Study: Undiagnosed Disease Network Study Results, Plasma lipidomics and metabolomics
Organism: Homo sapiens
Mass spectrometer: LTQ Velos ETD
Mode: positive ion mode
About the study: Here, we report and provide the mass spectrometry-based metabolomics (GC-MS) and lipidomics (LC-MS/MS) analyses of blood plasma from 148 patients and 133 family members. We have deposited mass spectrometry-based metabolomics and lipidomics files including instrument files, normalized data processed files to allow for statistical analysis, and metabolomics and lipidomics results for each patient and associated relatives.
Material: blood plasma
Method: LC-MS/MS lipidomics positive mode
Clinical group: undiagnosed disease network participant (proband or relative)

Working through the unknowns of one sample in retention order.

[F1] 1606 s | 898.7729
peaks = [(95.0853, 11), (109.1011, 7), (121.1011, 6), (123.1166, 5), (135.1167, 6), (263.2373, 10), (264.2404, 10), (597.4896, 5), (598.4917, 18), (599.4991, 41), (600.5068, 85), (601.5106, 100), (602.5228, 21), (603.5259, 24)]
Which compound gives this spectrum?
Ion formula C57H102NO6+; adduct and structure open. What was isolated is the M+2 isotope of that ion.

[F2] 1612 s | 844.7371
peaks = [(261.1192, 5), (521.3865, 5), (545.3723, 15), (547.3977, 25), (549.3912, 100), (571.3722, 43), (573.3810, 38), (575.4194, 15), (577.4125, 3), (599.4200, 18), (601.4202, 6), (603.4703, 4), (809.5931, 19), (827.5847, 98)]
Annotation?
Ion formula probably C53H98NO6+. Some main peaks are unassigned, so the spectrum may be mixed.

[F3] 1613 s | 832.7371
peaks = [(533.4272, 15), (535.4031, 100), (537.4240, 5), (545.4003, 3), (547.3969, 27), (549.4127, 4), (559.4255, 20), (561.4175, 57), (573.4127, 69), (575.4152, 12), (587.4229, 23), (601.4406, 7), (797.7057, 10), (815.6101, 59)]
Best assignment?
Ion formula probably C52H98NO6+. Some main peaks are unassigned, so the spectrum may be mixed.

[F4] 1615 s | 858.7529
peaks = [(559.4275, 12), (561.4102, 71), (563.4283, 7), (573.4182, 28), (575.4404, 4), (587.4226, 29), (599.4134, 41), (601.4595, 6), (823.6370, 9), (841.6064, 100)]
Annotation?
Ion formula C54H100NO6+; adduct and structure open. A better scan would help confirm this. Some main peaks are unassigned, so the spectrum may be mixed.

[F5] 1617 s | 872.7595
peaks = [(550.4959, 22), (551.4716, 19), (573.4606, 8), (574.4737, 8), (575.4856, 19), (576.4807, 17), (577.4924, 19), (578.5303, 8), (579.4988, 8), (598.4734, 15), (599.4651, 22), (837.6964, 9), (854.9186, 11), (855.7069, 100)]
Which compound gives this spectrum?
Ion formula C55H100NO6+; adduct and structure open. What was isolated is the M+2 isotope of that ion.

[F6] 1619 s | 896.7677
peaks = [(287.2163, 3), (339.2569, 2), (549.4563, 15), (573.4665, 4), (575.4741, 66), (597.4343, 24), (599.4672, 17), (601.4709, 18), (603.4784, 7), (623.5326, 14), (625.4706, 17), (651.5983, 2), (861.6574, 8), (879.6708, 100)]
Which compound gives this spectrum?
Ion formula probably C57H102NO6+. Some main peaks are unassigned, so the spectrum may be mixed.

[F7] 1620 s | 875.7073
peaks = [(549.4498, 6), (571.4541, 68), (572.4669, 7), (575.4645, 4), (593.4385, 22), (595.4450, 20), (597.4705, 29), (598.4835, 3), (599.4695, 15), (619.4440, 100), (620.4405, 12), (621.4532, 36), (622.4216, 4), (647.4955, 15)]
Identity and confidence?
Ion formula probably C55H96NaO6+. A better scan would help confirm this.

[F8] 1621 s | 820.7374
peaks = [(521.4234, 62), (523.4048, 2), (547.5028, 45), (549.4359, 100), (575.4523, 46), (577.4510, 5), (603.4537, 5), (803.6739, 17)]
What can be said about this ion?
Ion formula probably C51H98NO6+.

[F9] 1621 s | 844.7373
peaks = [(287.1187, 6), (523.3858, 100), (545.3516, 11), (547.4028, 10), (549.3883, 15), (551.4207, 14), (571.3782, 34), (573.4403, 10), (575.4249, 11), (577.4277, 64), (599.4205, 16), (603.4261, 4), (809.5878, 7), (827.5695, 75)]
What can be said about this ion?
Ion formula probably C53H98NO6+. A better scan would help confirm this. Some main peaks are unassigned, so the spectrum may be mixed.

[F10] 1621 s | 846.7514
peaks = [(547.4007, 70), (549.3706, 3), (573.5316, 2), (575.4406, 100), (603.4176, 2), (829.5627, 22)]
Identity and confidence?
Ion formula probably C53H100NO6+. A better scan would help confirm this. Some main peaks are unassigned, so the spectrum may be mixed.

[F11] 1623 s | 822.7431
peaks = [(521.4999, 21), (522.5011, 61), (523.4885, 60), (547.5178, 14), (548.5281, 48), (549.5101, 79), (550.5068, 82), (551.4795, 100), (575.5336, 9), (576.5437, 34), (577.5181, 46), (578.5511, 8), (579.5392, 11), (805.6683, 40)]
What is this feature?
Ion formula probably C51H98NO6+. What was isolated is the M+2 isotope of that ion.

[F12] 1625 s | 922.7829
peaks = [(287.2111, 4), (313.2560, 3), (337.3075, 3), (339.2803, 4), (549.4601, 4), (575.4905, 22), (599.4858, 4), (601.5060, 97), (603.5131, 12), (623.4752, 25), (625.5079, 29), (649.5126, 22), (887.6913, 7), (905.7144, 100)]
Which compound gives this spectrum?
Ion formula C59H104NO6+; adduct and structure open.

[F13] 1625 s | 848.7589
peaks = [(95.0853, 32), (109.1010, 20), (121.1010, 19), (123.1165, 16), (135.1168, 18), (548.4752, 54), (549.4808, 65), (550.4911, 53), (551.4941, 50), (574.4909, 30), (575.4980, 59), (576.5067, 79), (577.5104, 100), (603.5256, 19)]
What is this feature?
Ion formula probably C53H100NO6+. What was isolated is the M+2 isotope of that ion.

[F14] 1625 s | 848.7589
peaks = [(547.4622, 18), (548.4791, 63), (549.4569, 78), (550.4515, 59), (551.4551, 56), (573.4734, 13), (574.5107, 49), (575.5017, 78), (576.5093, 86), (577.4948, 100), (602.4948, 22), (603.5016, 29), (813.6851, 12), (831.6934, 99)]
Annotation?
Ion formula probably C53H100NO6+. What was isolated is the M+2 isotope of that ion.

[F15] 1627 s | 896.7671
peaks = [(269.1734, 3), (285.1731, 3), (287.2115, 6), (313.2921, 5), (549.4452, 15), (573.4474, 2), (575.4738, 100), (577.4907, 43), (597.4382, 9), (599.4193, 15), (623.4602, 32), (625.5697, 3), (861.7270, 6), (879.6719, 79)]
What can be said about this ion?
Ion formula probably C57H102NO6+. Some main peaks are unassigned, so the spectrum may be mixed.

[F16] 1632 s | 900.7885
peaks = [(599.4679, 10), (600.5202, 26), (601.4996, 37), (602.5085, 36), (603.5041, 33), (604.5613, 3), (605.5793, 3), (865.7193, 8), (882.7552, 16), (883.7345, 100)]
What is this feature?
Ion formula C57H104NO6+; adduct and structure open. What was isolated is the M+2 isotope of that ion.

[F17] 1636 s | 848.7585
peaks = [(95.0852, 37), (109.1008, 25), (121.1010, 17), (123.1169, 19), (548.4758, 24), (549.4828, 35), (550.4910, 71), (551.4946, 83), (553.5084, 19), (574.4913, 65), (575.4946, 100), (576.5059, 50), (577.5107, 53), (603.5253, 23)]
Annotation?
Ion formula C53H100NO6+; adduct and structure open. What was isolated is the M+2 isotope of that ion.

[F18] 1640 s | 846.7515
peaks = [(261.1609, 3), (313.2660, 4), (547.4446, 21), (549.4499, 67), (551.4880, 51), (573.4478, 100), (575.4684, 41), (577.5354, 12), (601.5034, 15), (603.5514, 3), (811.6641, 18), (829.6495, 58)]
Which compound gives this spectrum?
Ion formula C53H100NO6+; adduct and structure open. A better scan would help confirm this. Some main peaks are unassigned, so the spectrum may be mixed.

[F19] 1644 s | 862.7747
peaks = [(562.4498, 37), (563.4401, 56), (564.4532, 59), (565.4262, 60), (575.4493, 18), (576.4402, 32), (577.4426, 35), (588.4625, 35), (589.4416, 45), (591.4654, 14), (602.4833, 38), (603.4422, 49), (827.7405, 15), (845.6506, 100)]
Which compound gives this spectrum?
Ion formula probably C54H102NO6+. What was isolated is the M+2 isotope of that ion.

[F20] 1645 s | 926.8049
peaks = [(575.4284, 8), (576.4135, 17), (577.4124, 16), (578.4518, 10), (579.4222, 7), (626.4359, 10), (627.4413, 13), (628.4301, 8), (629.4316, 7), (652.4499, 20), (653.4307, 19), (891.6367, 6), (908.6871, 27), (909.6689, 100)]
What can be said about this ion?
Ion formula probably C59H106NO6+. What was isolated is the M+2 isotope of that ion.

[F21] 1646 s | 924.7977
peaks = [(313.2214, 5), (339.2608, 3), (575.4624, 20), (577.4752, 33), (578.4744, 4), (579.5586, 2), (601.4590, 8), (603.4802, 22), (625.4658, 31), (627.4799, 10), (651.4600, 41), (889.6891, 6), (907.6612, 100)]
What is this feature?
Ion formula probably C59H106NO6+. Some main peaks are unassigned, so the spectrum may be mixed.

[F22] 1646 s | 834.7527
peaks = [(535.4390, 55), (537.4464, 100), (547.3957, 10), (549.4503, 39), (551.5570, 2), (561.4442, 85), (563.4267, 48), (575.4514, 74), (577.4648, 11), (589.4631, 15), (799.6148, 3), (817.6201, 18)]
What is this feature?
Ion formula C52H100NO6+; adduct and structure open. A better scan would help confirm this. Some main peaks are unassigned, so the spectrum may be mixed.

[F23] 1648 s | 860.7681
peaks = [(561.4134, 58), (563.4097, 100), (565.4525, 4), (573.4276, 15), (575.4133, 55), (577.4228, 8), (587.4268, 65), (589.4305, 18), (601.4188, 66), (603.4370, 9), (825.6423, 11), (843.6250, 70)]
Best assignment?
Ion formula probably C54H102NO6+. Some main peaks are unassigned, so the spectrum may be mixed.

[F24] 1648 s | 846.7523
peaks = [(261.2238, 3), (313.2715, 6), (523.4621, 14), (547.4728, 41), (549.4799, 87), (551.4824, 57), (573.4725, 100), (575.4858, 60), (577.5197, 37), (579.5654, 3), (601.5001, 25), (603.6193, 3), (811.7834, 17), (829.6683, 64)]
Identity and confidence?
Ion formula C53H100NO6+; adduct and structure open. A better scan would help confirm this.

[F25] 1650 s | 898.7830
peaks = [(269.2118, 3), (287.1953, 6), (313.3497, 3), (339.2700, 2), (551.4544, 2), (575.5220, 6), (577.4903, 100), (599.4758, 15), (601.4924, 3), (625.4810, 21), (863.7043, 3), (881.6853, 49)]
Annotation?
Ion formula probably C57H104NO6+. Some main peaks are unassigned, so the spectrum may be mixed.

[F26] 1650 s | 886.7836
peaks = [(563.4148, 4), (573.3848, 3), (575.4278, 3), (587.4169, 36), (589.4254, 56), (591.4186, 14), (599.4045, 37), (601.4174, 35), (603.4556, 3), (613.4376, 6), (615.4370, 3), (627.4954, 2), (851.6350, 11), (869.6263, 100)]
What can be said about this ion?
Ion formula probably C56H104NO6+. A better scan would help confirm this. Some main peaks are unassigned, so the spectrum may be mixed.

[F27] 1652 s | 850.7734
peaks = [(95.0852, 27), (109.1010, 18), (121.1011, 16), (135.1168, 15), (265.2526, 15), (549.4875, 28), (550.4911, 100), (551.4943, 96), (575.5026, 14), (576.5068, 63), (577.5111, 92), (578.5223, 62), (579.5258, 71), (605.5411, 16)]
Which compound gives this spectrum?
Ion formula probably C53H102NO6+. What was isolated is the M+2 isotope of that ion.

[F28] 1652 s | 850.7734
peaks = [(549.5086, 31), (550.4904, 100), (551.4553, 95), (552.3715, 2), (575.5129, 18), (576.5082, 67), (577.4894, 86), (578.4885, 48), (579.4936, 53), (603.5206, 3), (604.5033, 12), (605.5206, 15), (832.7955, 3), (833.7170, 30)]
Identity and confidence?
Ion formula probably C53H102NO6+. What was isolated is the M+2 isotope of that ion.

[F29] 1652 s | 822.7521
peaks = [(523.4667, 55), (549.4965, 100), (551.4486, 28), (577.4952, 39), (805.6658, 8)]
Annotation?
Ion formula probably C51H100NO6+. Some main peaks are unassigned, so the spectrum may be mixed.
